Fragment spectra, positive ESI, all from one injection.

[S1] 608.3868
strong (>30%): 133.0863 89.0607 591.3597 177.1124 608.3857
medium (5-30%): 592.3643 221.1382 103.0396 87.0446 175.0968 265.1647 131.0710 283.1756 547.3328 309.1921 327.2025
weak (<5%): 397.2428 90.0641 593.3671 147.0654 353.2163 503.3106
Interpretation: [M+NH4]+ of C26H54O14, probably HO-PEG13-OH, OCCOCCOCCOCCOCCOCCOCCOCCOCCOCCOCCOCCOCCO. Class: Organooxygen compounds. (p = 0.86). RT = 156 s.
Possible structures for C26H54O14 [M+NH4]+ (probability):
  0.86 HO-PEG13-OH, OCCOCCOCCOCCOCCOCCOCCOCCOCCOCCOCCOCCOCCO
  0.14 something else
Peak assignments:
  608.3857: precursor
  591.3597: C26H55O14+
  547.3328: C24H51O13+ from *OCCOCCOCCOCCOCCOCCOCCOCCOCCOCCOCCOCCO
  327.2025: C14H31O8+ from *OCCOCCOCCOCCOCCOCCOCCO
  309.1921: C14H29O7+ from *CCOCCOCCOCCOCCOCCOCCO
  283.1756: C12H27O7+ from *OCCOCCOCCOCCOCCOCCO
  265.1647: C12H25O6+ from *CCOCCOCCOCCOCCOCCO
  221.1382: C10H21O5+ from *CCOCCOCCOCCOCCO
  177.1124: C8H17O4+ from *CCOCCOCCOCCO
  175.0968: C8H15O4+
  147.0654: C6H11O4+
  133.0863: C6H13O3+ from *CCOCCOCCO
  131.0710: C6H11O3+
  103.0396: C4H7O3+
  89.0607: C4H9O2+ from *CCOCCO
  87.0446: C4H7O2+

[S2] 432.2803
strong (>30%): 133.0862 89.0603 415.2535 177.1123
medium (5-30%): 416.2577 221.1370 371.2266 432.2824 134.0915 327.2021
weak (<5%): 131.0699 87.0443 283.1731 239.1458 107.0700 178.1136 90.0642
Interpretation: [M+NH4]+ of C18H38O10, probably Nonaethylene glycol, OCCOCCOCCOCCOCCOCCOCCOCCOCCO. Class: Organooxygen compounds. (p = 0.87). RT = 145 s.
Possible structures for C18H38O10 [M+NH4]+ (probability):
  0.87 Nonaethylene glycol, OCCOCCOCCOCCOCCOCCOCCOCCOCCO
  0.13 something else
Peak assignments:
  432.2824: precursor
  415.2535: C18H39O10+
  327.2021: C14H31O8+ from *OCCOCCOCCOCCOCCOCCOCCO
  177.1123: C8H17O4+ from *CCOCCOCCOCCO
  133.0862: C6H13O3+ from *CCOCCOCCO
  131.0699: C6H11O3+
  89.0603: C4H9O2+ from *CCOCCO
  87.0443: C4H7O2+

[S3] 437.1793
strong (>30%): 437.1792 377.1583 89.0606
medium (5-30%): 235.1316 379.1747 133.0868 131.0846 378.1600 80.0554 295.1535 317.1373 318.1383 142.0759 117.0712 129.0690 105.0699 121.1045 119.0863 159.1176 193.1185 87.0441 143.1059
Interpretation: Best ion formula, uncertain: C20H30NaO9+. (p = 0.84). RT = 186 s.
Peak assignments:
  437.1792: precursor
  377.1583: C18H26NaO7+
  317.1373: C16H22NaO5+
  295.1535: C14H24NaO5+
  235.1316: C12H20NaO3+
  159.1176: C12H15+
  133.0868: C6H13O3+
  119.0863: C9H11+
  117.0712: C9H9+
  105.0699: C8H9+
  89.0606: C4H9O2+
  87.0441: C4H7O2+

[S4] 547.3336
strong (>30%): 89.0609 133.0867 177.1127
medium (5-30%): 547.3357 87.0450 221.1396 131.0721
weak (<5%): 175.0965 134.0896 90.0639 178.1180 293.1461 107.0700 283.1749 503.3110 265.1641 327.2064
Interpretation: [M+H]+ of C24H50O13, probably dodecaethylene glycol, OCCOCCOCCOCCOCCOCCOCCOCCOCCOCCOCCOCCO. (p = 0.71). RT = 152 s.
Possible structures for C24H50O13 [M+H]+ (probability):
  0.71 dodecaethylene glycol, OCCOCCOCCOCCOCCOCCOCCOCCOCCOCCOCCOCCO
  0.29 something else
Peak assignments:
  547.3357: precursor
  221.1396: C10H21O5+ from *CCOCCOCCOCCOCCO
  177.1127: C8H17O4+ from *CCOCCOCCOCCO
  133.0867: C6H13O3+ from *CCOCCOCCO
  89.0609: C4H9O2+ from *CCOCCO
  87.0450: C4H7O2+

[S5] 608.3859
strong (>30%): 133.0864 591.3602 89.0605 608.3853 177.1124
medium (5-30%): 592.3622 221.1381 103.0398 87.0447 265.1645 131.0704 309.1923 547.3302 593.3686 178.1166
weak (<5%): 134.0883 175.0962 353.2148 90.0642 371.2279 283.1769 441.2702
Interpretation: [M+NH4]+ of C26H54O14, probably HO-PEG13-OH, OCCOCCOCCOCCOCCOCCOCCOCCOCCOCCOCCOCCOCCO. (p = 0.86). RT = 155 s.
Possible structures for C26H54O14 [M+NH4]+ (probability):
  0.86 HO-PEG13-OH, OCCOCCOCCOCCOCCOCCOCCOCCOCCOCCOCCOCCOCCO
  0.14 something else
Peak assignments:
  608.3853: precursor
  591.3602: C26H55O14+
  371.2279: C16H35O9+ from *OCCOCCOCCOCCOCCOCCOCCOCCO
  309.1923: C14H29O7+ from *CCOCCOCCOCCOCCOCCOCCO
  283.1769: C12H27O7+ from *OCCOCCOCCOCCOCCOCCO
  265.1645: C12H25O6+ from *CCOCCOCCOCCOCCOCCO
  221.1381: C10H21O5+ from *CCOCCOCCOCCOCCO
  177.1124: C8H17O4+ from *CCOCCOCCOCCO
  175.0962: C8H15O4+
  133.0864: C6H13O3+ from *CCOCCOCCO
  131.0704: C6H11O3+
  103.0398: C4H7O3+
  89.0605: C4H9O2+ from *CCOCCO
  87.0447: C4H7O2+

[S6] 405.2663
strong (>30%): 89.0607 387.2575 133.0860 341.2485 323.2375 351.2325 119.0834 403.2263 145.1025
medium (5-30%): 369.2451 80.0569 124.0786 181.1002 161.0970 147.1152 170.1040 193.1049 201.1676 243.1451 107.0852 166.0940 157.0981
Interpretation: Best ion formula, uncertain: C24H37O5+. This scan alone may not settle the call. RT = 181 s

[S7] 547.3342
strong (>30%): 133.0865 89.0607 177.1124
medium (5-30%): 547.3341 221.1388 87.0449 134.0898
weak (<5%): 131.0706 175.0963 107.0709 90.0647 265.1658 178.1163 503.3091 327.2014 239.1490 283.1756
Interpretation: [M+H]+ of C24H50O13, probably dodecaethylene glycol, OCCOCCOCCOCCOCCOCCOCCOCCOCCOCCOCCOCCO. Class: Organooxygen compounds. (p = 0.71). RT = 152 s.
Possible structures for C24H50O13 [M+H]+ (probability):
  0.71 dodecaethylene glycol, OCCOCCOCCOCCOCCOCCOCCOCCOCCOCCOCCOCCO
  0.29 something else
Peak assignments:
  547.3341: precursor
  221.1388: C10H21O5+ from *CCOCCOCCOCCOCCO
  177.1124: C8H17O4+ from *CCOCCOCCOCCO
  175.0963: C8H15O4+
  133.0865: C6H13O3+ from *CCOCCOCCO
  131.0706: C6H11O3+
  89.0607: C4H9O2+ from *CCOCCO
  87.0449: C4H7O2+

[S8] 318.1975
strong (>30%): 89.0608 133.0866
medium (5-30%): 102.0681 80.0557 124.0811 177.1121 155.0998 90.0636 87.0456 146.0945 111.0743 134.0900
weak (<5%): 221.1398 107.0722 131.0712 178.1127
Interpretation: Small ions: 89.0608 C4H9O2+. No confident formula. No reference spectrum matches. RT = 157 s

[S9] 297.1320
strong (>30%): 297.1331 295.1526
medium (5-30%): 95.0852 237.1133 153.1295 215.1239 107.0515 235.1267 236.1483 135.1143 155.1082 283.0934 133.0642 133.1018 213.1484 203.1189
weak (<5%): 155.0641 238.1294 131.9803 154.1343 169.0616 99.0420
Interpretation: Composition C13H22NaO6+; not identified further. This scan alone may not settle the call. RT = 187 s

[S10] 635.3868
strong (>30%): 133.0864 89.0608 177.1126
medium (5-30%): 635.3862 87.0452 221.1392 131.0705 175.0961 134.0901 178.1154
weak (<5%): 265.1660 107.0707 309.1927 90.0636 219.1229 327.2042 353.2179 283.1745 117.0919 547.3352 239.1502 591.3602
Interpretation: [M+H]+ of C28H58O15, probably HO-PEG14-OH, OCCOCCOCCOCCOCCOCCOCCOCCOCCOCCOCCOCCOCCOCCO. Class: Organooxygen compounds. (p = 0.81). RT = 157 s.
Possible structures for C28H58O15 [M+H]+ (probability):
  0.81 HO-PEG14-OH, OCCOCCOCCOCCOCCOCCOCCOCCOCCOCCOCCOCCOCCOCCO
  0.19 something else
Peak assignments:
  635.3862: precursor
  265.1660: C12H25O6+ from *CCOCCOCCOCCOCCOCCO
  221.1392: C10H21O5+ from *CCOCCOCCOCCOCCO
  177.1126: C8H17O4+ from *CCOCCOCCOCCO
  175.0961: C8H15O4+
  133.0864: C6H13O3+ from *CCOCCOCCO
  131.0705: C6H11O3+
  107.0707: C4H11O3+ from *OCCOCCO
  89.0608: C4H9O2+ from *CCOCCO
  87.0452: C4H7O2+

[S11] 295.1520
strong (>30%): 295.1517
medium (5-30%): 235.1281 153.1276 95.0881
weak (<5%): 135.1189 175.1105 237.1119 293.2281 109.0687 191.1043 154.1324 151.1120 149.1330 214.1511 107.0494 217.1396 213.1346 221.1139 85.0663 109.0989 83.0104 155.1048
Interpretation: Best ion formula, uncertain: C14H24NaO5+. RT = 188 s

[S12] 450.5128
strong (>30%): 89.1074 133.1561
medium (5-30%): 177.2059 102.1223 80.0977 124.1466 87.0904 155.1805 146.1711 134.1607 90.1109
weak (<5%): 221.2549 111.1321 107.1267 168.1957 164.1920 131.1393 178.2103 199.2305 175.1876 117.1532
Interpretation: Small ions: 155.1805 C11H23+, 89.1074 C4H13N2+. No confident formula. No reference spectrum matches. RT = 164 s

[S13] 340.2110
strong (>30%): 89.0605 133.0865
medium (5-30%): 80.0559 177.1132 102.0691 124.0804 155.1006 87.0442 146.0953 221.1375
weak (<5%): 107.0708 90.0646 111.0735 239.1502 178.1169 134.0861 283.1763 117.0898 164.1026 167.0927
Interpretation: Small ions: 133.0865 C6H13O3+, 89.0605 C4H9O2+, 87.0442 C4H7O2+. Formula candidates: C18H30NO5+, score 0.18. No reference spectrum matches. RT = 159 s

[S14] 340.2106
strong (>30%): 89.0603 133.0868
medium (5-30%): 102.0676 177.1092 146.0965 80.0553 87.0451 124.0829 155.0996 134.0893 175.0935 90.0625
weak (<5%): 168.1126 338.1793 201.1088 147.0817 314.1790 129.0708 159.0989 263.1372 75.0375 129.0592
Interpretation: Small ions: 146.0965 C10H12N+, 133.0868 C6H13O3+, 89.0603 C4H9O2+, 87.0451 C4H7O2+. No confident formula. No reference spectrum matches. RT = 160 s

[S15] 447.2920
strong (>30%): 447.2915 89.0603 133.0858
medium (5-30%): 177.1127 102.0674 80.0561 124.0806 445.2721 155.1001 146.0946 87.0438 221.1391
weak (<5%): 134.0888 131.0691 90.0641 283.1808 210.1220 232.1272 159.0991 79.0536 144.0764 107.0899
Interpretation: Small ions: 89.0603 C4H9O2+, 87.0438 C4H7O2+. No confident formula. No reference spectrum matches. RT = 180 s

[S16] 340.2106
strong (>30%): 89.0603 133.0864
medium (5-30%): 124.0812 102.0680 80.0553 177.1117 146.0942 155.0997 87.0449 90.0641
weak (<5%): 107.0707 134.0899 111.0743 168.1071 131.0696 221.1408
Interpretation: Small ions: 133.0864 C6H13O3+, 89.0603 C4H9O2+, 87.0449 C4H7O2+. Formula candidates: C18H30NO5+, score 0.12. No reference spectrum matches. RT = 158 s

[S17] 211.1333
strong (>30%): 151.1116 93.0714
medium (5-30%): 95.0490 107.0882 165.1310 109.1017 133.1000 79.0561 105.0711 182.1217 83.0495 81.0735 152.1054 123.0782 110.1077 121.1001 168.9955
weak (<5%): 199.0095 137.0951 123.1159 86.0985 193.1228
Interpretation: Composition C12H19O3+; not identified further. This scan alone may not settle the call. (p = 0.98). RT = 184 s.
Possible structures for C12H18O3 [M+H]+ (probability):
  0.19 Jasmonic acid, CCC=CCC1C(=O)CCC1CC(=O)O
  0.03 CC1CC2=C(C1)C(CC(=O)O)OC(C)C2
  0.78 something else
Peak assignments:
  151.1116: C10H15O+
  109.1017: C8H13+
  105.0711: C8H9+
  95.0490: C6H7O+
  83.0495: C5H7O+

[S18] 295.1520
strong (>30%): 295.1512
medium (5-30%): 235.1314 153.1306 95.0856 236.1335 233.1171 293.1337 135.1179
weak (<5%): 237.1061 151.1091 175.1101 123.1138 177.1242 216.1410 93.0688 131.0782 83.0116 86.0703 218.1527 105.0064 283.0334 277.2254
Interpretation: Composition C14H24NaO5+; not identified further. This scan alone may not settle the call. (p = 0.91). RT = 189 s.
Peak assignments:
  295.1512: precursor
  235.1314: C12H20NaO3+
  175.1101: C10H16NaO+
  151.1091: C8H16NaO+
  135.1179: C10H15+
  95.0856: C7H11+

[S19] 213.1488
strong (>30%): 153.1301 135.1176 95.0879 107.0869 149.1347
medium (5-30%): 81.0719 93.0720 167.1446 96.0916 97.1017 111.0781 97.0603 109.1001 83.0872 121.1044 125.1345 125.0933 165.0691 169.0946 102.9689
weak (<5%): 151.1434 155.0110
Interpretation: Composition C12H21O3+; not identified further. This ion alone may not settle the call. Some main peaks are unassigned, so the spectrum may be mixed. RT = 188 s

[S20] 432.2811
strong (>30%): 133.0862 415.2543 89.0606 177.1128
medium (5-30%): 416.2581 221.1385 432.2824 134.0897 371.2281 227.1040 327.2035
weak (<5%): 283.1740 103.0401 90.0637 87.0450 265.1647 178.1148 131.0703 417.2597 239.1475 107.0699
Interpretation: [M+NH4]+ of C18H38O10, probably Nonaethylene glycol, OCCOCCOCCOCCOCCOCCOCCOCCOCCO. Class: Organooxygen compounds. (p = 0.86). RT = 146 s.
Possible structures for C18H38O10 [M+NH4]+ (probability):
  0.86 Nonaethylene glycol, OCCOCCOCCOCCOCCOCCOCCOCCOCCO
  0.14 something else
Peak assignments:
  432.2824: precursor
  415.2543: C18H39O10+
  371.2281: C16H35O9+ from *OCCOCCOCCOCCOCCOCCOCCOCCO
  327.2035: C14H31O8+ from *OCCOCCOCCOCCOCCOCCOCCO
  221.1385: C10H21O5+ from *CCOCCOCCOCCOCCO
  177.1128: C8H17O4+ from *CCOCCOCCOCCO
  133.0862: C6H13O3+ from *CCOCCOCCO
  103.0401: C4H7O3+
  89.0606: C4H9O2+ from *CCOCCO

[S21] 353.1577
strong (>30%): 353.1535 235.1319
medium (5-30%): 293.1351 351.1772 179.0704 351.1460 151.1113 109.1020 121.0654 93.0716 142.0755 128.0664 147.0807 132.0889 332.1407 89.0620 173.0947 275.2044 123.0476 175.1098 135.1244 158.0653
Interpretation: Small ions: 121.0654 C8H9O+, 109.1020 C8H13+. No confident formula. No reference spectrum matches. RT = 186 s

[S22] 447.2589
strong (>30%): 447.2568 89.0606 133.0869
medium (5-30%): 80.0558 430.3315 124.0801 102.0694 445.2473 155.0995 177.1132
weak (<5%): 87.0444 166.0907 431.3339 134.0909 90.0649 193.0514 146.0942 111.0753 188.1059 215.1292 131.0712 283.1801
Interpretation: Small ions: 133.0869 C6H13O3+, 131.0712 C6H11O3+, 89.0606 C4H9O2+, 87.0444 C4H7O2+. No confident formula. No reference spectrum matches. RT = 185 s

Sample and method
Species: Homo sapiens
Instrument: maXis
Method: maXis QTOF LC-MS
Title: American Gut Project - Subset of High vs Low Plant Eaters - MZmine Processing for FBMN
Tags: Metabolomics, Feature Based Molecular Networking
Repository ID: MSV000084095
